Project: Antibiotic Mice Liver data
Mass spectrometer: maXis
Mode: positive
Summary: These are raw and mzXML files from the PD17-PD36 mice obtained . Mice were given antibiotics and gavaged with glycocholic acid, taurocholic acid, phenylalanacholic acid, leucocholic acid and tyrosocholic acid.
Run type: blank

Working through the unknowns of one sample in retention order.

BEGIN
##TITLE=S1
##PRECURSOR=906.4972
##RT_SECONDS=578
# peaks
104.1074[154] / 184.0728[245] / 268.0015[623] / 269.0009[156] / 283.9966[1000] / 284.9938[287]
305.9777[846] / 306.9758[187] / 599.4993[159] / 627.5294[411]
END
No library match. Formula: undetermined. By mass alone: 104.1074 C5H14NO+.

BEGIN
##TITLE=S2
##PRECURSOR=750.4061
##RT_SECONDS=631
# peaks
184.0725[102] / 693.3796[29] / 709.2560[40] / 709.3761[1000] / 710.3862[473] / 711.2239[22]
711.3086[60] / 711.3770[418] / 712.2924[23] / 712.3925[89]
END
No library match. Formula candidates: C39H60NO13+ (73% of fragment height).

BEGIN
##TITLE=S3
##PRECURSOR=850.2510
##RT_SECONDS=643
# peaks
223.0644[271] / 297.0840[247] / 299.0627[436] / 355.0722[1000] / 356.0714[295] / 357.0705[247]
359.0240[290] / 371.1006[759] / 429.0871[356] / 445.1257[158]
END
Reads as siloxane background ion. Confidence 0.95.
